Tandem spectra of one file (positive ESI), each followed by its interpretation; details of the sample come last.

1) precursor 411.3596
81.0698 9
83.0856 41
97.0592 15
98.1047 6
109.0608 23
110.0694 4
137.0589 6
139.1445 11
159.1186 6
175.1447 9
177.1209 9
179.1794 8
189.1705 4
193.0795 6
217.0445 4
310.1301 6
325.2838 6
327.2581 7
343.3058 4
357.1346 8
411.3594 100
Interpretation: Ion formula probably C29H47O+. A better scan would help confirm this. RT 559 s.

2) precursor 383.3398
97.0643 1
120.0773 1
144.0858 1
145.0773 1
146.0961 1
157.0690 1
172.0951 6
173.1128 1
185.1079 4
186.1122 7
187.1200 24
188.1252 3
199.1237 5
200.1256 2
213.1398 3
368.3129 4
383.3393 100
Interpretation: Ion formula probably C26H43N2+. A better scan would help confirm this. RT 561 s.

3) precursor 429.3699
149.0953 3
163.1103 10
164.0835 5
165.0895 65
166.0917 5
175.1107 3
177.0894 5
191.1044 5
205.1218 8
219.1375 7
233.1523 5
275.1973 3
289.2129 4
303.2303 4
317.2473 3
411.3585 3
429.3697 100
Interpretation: The ion is C29H49O2+. RT 558 s.

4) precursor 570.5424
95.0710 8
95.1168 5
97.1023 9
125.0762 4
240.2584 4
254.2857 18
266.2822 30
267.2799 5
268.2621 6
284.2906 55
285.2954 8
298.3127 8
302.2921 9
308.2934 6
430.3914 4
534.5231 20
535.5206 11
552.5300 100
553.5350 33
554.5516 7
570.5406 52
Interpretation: The ion is C35H72NO4+. A better scan would help confirm this. RT 559 s.

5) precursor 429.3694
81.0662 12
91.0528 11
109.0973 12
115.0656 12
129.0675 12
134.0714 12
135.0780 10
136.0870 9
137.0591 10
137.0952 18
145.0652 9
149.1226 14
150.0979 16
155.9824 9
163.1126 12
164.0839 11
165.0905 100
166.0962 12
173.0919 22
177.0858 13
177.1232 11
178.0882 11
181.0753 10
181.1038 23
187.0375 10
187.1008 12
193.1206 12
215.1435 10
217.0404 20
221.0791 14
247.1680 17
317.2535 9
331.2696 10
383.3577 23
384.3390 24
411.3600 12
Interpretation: Ion formula probably C29H49O2+. A better scan would help confirm this. RT 562 s.

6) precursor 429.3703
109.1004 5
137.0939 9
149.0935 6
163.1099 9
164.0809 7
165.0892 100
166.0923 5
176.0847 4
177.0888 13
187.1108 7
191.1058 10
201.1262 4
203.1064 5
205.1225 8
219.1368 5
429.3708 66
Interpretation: The ion is C29H49O2+. A better scan would help confirm this. Some main peaks are unassigned, so the spectrum may be mixed. RT 560 s.

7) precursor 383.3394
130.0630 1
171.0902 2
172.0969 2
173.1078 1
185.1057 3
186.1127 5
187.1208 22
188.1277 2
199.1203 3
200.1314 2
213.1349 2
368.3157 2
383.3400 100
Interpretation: Ion formula probably C26H43N2+. A better scan would help confirm this. RT 561 s.

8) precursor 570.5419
83.0849 6 C6H11+
95.0845 6 C7H11+
119.0830 8
254.2831 11 C17H36N+
266.2824 28 C18H36N+
284.2935 32 C18H38NO+
285.2991 10
286.2696 6
298.3064 8
302.3040 5 C18H40NO2+
534.5154 18
535.5275 6
552.5316 100 C35H70NO3+ (loss of H2O)
553.5392 35
554.5367 13
570.5425 41 precursor
Interpretation: A weak lead: Cer 35:0;O3, C35H71NO4, [M+H]+. (p = 0.51). RT 558 s.

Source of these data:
Organism or sample type: Homo sapiens
MS platform: maXis
Material: feces
Method: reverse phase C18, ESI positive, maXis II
Clinical group: healthy
Extract: methanol-water (1:1)
Dataset: twin study
